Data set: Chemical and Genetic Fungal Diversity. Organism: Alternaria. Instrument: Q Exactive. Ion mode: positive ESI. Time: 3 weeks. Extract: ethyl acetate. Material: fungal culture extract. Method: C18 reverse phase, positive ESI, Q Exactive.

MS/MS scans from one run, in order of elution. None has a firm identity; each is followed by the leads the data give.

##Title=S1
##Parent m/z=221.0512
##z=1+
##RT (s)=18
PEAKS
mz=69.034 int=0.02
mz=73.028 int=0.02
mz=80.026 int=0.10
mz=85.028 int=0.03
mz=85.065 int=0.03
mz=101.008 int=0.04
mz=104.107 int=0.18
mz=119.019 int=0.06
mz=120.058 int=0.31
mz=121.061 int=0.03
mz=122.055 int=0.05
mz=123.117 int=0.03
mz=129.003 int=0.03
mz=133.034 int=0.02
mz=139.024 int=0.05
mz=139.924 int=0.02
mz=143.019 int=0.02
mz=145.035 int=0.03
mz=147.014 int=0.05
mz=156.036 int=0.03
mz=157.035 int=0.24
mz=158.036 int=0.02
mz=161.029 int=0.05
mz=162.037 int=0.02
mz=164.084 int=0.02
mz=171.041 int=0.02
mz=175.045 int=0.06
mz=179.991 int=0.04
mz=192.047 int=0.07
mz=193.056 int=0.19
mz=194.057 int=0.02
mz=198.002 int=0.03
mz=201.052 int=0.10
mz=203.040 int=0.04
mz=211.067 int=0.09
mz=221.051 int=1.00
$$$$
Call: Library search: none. No confident formula. Precursor loses CO to 193.056, CH2O2 to 175.045, C2H4O2 to 161.029, CH2O2 + H2O to 157.035.

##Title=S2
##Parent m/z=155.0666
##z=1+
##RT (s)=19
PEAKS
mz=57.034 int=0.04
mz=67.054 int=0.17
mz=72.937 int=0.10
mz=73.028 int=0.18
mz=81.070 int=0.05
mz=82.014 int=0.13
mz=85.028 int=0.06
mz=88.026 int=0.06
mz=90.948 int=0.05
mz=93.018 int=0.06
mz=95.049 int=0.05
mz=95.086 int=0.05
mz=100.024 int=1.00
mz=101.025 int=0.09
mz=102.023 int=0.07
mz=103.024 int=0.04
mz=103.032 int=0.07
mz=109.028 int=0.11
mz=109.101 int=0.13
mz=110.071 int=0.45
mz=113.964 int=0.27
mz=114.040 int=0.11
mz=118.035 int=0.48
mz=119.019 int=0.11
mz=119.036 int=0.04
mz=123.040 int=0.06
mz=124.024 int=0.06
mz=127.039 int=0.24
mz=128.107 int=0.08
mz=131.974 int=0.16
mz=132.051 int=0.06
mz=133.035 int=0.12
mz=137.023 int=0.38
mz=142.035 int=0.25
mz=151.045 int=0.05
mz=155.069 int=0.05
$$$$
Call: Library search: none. No confident formula. Fragments with one fitting formula: 73.028 C3H5O2+.

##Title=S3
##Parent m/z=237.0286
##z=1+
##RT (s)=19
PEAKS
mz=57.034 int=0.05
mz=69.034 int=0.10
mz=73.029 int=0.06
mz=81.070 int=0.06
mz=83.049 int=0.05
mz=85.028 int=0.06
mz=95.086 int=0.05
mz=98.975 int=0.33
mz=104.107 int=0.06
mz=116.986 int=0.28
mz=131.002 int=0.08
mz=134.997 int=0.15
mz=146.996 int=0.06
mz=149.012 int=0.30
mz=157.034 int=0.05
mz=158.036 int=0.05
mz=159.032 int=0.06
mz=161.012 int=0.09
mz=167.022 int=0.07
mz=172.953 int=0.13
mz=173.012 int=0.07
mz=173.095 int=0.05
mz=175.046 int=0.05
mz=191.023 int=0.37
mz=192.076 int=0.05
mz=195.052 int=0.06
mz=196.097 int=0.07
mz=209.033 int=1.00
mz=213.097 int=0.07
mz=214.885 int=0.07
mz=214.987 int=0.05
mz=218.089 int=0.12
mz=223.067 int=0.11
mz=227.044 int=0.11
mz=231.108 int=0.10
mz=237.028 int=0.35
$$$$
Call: Reads as calcium adduct ion (CaC6H13O7+).

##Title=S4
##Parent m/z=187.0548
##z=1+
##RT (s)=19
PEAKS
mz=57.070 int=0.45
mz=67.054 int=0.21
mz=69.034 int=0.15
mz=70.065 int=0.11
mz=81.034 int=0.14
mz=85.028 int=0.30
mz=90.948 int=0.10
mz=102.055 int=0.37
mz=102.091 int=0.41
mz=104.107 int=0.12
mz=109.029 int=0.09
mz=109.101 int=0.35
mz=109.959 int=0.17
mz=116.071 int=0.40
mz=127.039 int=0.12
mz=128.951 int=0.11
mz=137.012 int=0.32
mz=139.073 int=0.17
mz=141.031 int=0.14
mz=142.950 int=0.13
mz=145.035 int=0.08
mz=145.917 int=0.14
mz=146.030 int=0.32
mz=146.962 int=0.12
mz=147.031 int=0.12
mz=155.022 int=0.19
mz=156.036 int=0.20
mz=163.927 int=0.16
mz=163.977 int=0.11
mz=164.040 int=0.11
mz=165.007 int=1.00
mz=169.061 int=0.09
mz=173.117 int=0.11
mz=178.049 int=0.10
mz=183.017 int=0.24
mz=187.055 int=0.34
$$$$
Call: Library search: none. No confident formula. Fragments with one fitting formula: 109.029 C6H5O2+, 102.055 C4H8NO2+, 85.028 C4H5O2+, 81.034 C5H5O+, 70.065 C4H8N+, 69.034 C4H5O+, 67.054 C5H7+, 57.070 C4H9+.

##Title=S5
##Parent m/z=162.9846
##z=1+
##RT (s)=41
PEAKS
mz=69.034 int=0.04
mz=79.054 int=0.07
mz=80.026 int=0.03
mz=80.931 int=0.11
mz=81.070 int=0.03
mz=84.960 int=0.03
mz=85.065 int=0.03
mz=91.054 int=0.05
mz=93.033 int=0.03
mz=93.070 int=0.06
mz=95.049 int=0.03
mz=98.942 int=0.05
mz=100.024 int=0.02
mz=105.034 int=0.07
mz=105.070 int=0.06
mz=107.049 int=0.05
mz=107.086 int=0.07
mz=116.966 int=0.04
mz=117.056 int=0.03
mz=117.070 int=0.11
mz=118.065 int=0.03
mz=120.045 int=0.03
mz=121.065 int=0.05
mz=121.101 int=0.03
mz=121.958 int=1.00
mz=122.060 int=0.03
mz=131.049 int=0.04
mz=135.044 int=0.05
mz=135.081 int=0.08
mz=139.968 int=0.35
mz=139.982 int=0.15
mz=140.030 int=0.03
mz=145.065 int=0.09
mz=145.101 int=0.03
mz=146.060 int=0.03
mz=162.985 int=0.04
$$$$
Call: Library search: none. No confident formula.

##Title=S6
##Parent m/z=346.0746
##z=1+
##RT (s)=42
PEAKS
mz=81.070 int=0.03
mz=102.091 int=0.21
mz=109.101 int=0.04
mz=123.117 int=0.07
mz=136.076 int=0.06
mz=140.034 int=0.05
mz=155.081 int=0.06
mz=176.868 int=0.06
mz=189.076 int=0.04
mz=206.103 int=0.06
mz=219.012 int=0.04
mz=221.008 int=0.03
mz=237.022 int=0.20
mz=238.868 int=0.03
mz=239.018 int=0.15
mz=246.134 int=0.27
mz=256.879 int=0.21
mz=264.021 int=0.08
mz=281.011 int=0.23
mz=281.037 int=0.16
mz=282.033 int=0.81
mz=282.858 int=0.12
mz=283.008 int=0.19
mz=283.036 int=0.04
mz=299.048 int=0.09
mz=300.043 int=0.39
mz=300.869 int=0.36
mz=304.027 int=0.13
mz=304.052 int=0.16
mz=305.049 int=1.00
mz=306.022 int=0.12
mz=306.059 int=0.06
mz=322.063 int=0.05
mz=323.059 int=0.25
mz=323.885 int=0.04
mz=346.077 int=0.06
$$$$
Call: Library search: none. No confident formula. Precursor loses C3H6 to 304.027. Fragments with one fitting formula: 155.081 C7H11N2O2+, 140.034 C6H6NO3+, 136.076 C8H10NO+, 123.117 C9H15+, 102.091 C5H12NO+.

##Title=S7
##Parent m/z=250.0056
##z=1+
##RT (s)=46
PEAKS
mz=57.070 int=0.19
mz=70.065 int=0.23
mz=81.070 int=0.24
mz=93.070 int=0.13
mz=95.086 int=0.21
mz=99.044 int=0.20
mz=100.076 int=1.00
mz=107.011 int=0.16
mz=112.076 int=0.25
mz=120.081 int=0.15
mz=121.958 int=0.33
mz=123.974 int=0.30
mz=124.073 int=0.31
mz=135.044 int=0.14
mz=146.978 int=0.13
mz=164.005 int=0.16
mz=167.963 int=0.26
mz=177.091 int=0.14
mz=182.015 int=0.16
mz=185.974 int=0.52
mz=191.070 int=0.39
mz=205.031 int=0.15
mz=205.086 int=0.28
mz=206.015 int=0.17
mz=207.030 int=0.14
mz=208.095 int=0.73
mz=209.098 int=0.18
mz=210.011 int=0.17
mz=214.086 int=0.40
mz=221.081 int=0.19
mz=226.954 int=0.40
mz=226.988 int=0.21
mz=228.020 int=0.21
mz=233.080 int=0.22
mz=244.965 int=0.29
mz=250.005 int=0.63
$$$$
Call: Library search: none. No confident formula. Precursor loses CO2 to 206.015, C3H2O3 to 164.005.

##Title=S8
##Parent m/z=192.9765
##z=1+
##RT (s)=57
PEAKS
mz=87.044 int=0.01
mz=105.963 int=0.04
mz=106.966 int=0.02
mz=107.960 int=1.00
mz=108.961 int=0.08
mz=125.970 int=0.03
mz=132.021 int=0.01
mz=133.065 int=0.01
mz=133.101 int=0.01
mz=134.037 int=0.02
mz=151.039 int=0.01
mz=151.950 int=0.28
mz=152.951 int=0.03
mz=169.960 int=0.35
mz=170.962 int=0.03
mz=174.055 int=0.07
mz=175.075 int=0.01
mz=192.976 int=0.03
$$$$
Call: Reads as inorganic or metal-containing ion.

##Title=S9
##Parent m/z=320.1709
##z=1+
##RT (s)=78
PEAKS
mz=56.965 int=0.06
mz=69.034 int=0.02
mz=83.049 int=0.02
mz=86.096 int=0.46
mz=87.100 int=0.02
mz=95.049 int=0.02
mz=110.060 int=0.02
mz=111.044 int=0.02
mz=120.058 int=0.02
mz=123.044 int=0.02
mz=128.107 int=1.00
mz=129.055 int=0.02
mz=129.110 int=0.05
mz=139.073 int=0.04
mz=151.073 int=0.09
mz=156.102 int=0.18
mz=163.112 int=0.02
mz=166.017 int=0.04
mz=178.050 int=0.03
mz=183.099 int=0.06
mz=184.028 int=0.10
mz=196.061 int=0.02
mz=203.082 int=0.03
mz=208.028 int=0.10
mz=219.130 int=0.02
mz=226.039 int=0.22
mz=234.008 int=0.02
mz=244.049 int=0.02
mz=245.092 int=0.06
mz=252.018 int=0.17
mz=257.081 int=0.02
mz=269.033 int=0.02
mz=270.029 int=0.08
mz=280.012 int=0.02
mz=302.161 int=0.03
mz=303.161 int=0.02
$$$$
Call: Likely formula C14H25NO7 ([M+H]+, ion C14H26NO7+).
Fragment ions: 86.096 C5H12N+; 128.107 C7H14NO+; 156.102 C8H14NO2+

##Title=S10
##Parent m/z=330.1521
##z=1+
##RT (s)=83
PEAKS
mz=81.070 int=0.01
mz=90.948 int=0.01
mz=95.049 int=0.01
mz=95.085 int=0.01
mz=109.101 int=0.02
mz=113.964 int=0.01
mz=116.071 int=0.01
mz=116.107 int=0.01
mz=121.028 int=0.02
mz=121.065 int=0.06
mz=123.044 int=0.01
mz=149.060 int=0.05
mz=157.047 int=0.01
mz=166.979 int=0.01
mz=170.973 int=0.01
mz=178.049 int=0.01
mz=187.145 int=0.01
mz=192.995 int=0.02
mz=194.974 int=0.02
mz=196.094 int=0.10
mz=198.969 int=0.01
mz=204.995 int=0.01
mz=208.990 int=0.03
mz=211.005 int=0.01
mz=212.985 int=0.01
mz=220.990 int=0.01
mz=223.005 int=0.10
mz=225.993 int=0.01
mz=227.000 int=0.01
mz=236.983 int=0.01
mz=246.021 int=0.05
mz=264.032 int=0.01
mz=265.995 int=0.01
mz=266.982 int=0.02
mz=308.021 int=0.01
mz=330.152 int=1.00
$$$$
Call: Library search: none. No confident formula. Fragments with one fitting formula: 123.044 C7H7O2+, 121.065 C8H9O+, 116.107 C6H14NO+, 116.071 C5H10NO2+, 109.101 C8H13+, 95.085 C7H11+, 95.049 C6H7O+, 81.070 C6H9+.

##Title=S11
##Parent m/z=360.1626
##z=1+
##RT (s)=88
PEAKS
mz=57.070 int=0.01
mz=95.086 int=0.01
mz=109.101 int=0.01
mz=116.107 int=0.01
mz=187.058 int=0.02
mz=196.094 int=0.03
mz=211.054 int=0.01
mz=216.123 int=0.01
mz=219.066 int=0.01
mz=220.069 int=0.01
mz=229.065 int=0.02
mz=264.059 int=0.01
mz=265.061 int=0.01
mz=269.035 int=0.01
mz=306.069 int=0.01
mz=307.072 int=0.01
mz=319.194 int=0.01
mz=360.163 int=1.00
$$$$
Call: Tentative composition C14H27NNaO8+. This ion alone may not settle the call.
Fragment ions: 57.070 C4H9+; 95.086 C7H11+; 109.101 C8H13+; 116.107 C6H14NO+; 187.058 C6H12NaO5+; 196.094 C8H15NNaO3+; 216.123 C10H18NO4+; 219.066 C12H11O4+; 360.163 precursor

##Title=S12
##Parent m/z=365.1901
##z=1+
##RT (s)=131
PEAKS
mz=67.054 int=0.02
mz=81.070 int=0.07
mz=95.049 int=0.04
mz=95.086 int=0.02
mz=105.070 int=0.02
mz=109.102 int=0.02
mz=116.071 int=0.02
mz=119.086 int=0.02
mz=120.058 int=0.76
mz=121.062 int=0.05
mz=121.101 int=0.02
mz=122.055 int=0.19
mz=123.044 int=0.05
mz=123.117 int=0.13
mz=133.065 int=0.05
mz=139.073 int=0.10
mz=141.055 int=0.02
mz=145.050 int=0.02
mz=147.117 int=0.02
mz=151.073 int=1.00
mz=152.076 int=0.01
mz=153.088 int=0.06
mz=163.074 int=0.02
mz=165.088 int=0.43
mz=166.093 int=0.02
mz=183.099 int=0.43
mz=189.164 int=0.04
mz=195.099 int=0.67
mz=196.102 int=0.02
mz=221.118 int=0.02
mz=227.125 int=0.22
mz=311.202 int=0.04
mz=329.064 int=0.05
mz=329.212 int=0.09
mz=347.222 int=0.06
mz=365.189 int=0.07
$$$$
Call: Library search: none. No confident formula. Fragments with one fitting formula: 123.117 C9H15+, 81.070 C6H9+.

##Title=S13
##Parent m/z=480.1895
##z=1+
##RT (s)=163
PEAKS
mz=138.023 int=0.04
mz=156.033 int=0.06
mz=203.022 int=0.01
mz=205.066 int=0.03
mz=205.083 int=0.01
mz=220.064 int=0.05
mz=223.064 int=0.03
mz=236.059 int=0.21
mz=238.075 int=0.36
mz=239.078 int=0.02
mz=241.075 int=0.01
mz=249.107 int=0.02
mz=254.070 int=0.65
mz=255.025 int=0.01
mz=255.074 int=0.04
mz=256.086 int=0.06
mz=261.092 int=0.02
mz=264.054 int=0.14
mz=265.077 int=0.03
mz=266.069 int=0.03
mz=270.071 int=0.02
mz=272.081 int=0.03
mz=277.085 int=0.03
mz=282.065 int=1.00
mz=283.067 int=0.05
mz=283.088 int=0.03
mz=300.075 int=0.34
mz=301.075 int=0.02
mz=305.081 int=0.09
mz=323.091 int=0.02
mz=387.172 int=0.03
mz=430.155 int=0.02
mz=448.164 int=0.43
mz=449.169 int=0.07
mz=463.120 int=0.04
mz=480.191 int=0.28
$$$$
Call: Reads as calcium adduct ion (CaC14H38N3O10S+).

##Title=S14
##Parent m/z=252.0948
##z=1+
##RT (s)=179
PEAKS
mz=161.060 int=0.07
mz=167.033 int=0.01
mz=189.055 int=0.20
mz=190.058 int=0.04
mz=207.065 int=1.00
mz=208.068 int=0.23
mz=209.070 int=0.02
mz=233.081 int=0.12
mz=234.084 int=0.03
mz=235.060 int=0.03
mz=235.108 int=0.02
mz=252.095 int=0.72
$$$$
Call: Likely Citrinin, CC1=C2C(=COC(C)C2C)C(=O)C(C(=O)O)=C1O (C13H14O5, [M+H]+). What was isolated is the M+1 isotope of that ion.

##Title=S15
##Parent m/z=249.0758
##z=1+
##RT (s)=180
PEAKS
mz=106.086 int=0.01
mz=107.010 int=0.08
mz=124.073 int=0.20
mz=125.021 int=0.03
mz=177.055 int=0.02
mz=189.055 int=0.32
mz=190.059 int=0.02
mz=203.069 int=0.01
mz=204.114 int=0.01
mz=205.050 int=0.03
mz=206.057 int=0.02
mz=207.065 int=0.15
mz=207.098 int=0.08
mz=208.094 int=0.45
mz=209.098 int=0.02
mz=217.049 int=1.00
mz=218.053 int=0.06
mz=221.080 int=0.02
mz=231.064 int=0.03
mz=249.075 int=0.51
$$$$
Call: Likely formula C13H12O5 ([M+H]+, ion C13H13O5+).
Fragment ions: 189.055 C11H9O3+ loss of C2H4O2; 207.065 C11H11O4+ loss of C2H2O; 217.049 C12H9O4+ loss of CH4O; 249.075 precursor

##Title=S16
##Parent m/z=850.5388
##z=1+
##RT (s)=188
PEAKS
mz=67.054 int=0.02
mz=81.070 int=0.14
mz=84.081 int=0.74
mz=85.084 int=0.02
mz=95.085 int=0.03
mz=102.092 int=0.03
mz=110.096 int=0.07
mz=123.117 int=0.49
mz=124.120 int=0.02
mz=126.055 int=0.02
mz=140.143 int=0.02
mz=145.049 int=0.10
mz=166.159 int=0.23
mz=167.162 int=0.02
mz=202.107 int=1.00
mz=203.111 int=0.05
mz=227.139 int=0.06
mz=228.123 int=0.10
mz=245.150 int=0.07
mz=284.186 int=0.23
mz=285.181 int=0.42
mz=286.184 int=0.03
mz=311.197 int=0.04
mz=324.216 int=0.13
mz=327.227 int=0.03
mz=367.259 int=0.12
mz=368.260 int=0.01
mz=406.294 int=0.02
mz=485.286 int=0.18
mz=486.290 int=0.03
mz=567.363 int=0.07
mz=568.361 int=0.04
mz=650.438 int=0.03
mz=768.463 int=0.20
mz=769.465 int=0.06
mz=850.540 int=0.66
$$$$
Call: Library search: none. No confident formula. Fragments with one fitting formula: 166.159 C11H20N+, 145.049 C6H9O4+, 123.117 C9H15+, 110.096 C7H12N+, 84.081 C5H10N+, 81.070 C6H9+. Commonly read as 84.081 (lysine or pipecolate immonium), though other structures fit.
